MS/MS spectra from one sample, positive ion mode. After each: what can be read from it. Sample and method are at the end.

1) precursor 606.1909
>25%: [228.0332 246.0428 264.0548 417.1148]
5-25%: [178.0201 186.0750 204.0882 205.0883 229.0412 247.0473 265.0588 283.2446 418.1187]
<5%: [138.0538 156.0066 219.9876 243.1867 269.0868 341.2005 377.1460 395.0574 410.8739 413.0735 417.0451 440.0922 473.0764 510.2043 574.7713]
No confident match or formula. Eluted at 3.5 min.

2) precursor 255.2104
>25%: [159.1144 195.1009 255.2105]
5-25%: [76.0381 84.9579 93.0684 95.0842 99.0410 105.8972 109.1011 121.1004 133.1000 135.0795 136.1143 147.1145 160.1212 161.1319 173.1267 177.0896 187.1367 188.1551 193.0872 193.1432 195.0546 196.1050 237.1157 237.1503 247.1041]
Best ion formula, uncertain: C19H27+. Possibly formed in the source. Some main peaks are unassigned, so the spectrum may be mixed. Eluted at 4.0 min.

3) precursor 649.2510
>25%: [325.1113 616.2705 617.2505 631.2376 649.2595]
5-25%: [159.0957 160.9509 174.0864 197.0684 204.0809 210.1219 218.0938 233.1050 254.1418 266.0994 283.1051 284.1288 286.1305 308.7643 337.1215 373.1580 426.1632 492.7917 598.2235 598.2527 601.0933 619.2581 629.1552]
Mass differences fit H2O to 631.2376. Fragments with one fitting formula: 174.0864 C6H12N3O3+. Eluted at 4.1 min.

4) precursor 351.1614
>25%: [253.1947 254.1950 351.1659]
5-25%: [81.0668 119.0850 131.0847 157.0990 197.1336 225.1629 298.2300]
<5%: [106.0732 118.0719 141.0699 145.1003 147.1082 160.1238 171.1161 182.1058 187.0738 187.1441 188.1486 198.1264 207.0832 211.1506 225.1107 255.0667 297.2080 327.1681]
Best ion formula, uncertain: C19H27O4S+. Likely class: Steroids and steroid derivatives. Eluted at 4.3 min.
Peak assignments: 119.0850 C9H11+ | 131.0847 C10H11+ | 145.1003 C11H13+ | 211.1506 C13H23S+ | 225.1629 C17H21+ | 253.1947 C19H25+ (H2O4S lost)
Structure candidates for C19H28O5S [M+H-H2O]+, most likely first: dehydroepiandrosterone sulfate, CC12CCC3C(CC=C4CC(OS(=O)(=O)O)CCC43C)C1CCC2=O: 10% | none of these: 90%

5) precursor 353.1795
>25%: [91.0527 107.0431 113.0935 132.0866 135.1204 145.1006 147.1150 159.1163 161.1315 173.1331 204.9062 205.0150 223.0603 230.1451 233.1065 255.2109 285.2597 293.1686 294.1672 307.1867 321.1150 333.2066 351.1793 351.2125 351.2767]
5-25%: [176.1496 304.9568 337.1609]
Fragments with one fitting formula: 159.1163 C12H15+, 145.1006 C11H13+. Eluted at 4.6 min.

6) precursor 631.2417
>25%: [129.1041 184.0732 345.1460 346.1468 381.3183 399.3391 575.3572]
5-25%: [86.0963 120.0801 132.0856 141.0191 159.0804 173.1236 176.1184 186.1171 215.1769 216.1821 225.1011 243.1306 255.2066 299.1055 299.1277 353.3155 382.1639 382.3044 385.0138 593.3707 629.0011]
Fragments with one fitting formula: 120.0801 C8H10N+, 86.0963 C5H12N+. Often a marker: 120.0801 (phenylalanine immonium); isomers are possible. Eluted at 5.1 min.

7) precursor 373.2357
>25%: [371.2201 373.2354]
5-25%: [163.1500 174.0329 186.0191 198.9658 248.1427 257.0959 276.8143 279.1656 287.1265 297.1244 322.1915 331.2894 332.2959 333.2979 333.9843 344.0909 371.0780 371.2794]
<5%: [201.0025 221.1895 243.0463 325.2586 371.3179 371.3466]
Best ion formula, uncertain: C21H34NaO4+. This scan alone may not settle the call. Eluted at 6.7 min.

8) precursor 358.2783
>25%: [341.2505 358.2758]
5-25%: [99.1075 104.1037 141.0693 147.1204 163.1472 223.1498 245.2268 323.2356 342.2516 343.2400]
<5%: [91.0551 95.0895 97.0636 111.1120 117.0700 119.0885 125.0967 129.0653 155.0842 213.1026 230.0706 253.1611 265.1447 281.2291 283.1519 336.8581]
The ion is C20H40NO2S+. This scan alone may not settle the call. Eluted at 7.1 min.
Peak assignments: 97.0636 C6H9O+ | 119.0885 C6H15S+ | 147.1204 C8H19S+ | 163.1472 C12H19+ | 341.2505 C20H37O2S+ (NH3 lost) | 358.2758 precursor

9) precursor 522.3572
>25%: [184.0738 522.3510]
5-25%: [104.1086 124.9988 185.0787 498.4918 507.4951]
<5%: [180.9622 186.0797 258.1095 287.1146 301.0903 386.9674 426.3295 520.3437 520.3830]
Best ion formula, uncertain: C26H53NO7P+. Eluted at 7.9 min.

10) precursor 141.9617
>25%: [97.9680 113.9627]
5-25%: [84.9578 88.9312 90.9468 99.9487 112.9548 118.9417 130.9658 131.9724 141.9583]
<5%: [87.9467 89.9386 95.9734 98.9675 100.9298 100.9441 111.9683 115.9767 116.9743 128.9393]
Likely inorganic or metal-containing ion. Eluted at 15.0 min.

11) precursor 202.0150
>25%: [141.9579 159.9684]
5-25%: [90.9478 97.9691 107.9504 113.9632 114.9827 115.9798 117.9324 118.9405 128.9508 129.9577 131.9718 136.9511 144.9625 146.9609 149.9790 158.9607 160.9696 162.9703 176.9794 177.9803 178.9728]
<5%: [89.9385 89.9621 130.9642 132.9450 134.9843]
Likely inorganic or metal-containing ion. Eluted at 15.0 min.

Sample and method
Source: Homo sapiens
Mass spectrometer: maXis 4G
Preparation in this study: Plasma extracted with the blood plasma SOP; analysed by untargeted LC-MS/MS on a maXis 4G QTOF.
Clinical group: liver cirrhosis
Material: blood plasma
Title: Nobel twin study blood plasma
Accession: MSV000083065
